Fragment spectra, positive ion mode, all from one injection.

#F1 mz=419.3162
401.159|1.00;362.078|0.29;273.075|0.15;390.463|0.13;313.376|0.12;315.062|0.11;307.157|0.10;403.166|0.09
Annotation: Ion formula probably C26H43O4+. This scan alone may not settle the call. Eluted at 2334 s.

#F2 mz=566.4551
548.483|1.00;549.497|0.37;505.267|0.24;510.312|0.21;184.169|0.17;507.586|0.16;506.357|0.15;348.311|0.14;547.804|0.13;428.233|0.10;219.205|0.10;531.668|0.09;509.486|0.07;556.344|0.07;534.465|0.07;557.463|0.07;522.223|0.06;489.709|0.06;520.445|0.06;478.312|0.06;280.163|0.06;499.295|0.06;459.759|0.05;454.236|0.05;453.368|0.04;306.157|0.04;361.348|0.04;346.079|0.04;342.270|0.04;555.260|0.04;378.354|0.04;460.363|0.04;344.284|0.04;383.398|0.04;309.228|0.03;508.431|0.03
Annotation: The ion is C30H65NO6P+. This scan alone may not settle the call. Eluted at 2336 s.

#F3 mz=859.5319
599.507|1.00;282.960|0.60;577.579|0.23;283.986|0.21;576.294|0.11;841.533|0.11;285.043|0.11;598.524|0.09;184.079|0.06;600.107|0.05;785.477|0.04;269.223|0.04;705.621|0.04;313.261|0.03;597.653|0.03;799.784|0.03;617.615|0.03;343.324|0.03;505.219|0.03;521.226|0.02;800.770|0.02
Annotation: Ion formula probably C43H81NaO13P+. This scan alone may not settle the call. Eluted at 2340 s.

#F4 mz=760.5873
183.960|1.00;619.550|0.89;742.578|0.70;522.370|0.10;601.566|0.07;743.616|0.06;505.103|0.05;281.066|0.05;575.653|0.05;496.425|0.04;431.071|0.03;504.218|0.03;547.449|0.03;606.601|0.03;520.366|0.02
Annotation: Ion formula probably C42H83NO8P+. Eluted at 2343 s.

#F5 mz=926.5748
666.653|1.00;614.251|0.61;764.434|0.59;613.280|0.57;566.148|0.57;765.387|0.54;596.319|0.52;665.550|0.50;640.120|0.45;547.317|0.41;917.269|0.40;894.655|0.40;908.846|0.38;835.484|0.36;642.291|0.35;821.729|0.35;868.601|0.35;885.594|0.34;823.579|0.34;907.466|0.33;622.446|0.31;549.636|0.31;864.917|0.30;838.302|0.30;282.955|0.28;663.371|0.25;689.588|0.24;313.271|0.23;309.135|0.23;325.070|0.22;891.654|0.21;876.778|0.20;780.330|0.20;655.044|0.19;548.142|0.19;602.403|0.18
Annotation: Ion formula probably C49H85NO13P+. Eluted at 2346 s.

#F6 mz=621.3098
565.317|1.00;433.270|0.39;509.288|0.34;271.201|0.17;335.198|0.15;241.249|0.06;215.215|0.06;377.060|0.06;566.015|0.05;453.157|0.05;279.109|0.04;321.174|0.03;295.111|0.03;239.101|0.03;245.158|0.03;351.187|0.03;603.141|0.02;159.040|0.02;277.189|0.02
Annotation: The ion is C33H51O7P2+. This scan alone may not settle the call. Eluted at 2355 s.

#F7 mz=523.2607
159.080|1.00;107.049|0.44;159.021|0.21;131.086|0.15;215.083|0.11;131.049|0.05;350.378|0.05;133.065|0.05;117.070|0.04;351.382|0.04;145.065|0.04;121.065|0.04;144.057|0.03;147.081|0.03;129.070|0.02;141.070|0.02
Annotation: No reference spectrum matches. Ranked ion formulas (unconfirmed): C31H40O5P+, score 0.10. Small ions: 131.086 C10H11+, 107.049 C7H7O+. Eluted at 2356 s.

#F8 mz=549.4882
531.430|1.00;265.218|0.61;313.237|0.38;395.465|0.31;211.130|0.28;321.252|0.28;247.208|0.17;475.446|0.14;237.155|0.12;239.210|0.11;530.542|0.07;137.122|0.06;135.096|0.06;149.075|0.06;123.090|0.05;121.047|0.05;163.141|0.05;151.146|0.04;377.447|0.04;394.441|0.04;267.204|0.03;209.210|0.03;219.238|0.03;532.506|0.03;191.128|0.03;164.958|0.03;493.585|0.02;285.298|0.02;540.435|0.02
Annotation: The ion is C35H65O4+. This scan alone may not settle the call. Eluted at 2363 s.

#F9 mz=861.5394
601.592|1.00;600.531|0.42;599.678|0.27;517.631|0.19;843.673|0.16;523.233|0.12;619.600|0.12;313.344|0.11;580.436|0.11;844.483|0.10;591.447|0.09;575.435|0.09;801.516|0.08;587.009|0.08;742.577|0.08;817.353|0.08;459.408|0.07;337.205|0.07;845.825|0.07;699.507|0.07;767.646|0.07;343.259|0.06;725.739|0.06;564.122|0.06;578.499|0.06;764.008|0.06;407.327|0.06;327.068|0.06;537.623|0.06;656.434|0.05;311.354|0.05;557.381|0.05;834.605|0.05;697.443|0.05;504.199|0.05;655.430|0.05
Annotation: Tentatively the lipid PI 34:1 (C43H81O13P, [M+Na]+). The selected precursor is its M+2 isotope peak. Eluted at 2365 s.

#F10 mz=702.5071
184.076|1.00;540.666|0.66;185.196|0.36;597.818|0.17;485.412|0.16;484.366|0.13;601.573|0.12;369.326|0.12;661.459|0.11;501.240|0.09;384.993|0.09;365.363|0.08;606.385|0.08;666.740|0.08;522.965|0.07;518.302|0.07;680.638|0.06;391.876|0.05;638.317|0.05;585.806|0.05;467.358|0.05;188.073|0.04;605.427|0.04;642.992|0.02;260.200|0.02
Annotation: Likely formula C38H72NO8P ([M+H]+, ion C38H73NO8P+). Eluted at 2369 s.

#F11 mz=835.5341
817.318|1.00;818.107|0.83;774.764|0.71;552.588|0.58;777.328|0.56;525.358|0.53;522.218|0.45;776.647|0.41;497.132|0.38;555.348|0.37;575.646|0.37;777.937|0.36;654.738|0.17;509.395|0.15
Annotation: Ion formula probably C48H76NaO10+. This scan alone may not settle the call. Eluted at 2375 s.

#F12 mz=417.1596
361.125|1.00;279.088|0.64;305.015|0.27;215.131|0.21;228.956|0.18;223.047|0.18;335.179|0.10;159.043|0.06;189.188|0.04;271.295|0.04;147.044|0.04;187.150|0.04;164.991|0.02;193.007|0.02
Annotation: Ion formula probably C19H31O6P2+. This scan alone may not settle the call. Eluted at 2377 s.

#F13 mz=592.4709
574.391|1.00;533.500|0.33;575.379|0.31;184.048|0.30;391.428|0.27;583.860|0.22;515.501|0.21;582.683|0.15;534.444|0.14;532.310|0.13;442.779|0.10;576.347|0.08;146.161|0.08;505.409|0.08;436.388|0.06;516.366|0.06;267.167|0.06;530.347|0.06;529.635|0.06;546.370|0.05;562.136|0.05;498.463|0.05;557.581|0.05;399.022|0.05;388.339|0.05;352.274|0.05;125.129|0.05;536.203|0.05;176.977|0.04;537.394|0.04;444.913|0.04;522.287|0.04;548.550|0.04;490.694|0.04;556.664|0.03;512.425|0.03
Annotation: The ion is C32H67NO6P+. This scan alone may not settle the call. Eluted at 2380 s.

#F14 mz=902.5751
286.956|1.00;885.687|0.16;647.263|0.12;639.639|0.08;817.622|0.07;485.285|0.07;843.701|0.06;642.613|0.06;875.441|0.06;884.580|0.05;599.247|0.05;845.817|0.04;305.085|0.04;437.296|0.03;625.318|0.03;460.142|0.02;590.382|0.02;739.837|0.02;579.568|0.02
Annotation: Ion formula probably C47H85NO13P+. Another ion of the same compound would help confirm this. Eluted at 2382 s.

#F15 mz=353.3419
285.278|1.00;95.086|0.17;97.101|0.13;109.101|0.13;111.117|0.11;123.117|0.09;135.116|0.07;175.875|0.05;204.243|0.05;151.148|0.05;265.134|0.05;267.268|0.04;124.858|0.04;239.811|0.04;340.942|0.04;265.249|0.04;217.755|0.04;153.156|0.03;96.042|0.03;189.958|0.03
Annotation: Likely formula C23H44O2 ([M+H]+, ion C23H45O2+). Eluted at 2385 s.
Assigned peaks: m/z 95.086 C7H11+; m/z 97.101 C7H13+; m/z 109.101 C8H13+; m/z 111.117 C8H15+; m/z 123.117 C9H15+; m/z 135.116 C10H15+; m/z 151.148 C11H19+; m/z 267.268 C18H35O+; m/z 285.278 C18H37O2+

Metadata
Organism or sample type: Homo sapiens
MS platform: LTQ Orbitrap Velos
Preparation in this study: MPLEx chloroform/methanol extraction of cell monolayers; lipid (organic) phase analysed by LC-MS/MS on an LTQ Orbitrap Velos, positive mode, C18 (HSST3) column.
Strain: Calu-3
Extract: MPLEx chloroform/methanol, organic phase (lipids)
Treatment: mock infection
Method: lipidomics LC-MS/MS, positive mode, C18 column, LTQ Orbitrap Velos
Material: cultured lung cells, lipid extract
Time: 12 h
Project: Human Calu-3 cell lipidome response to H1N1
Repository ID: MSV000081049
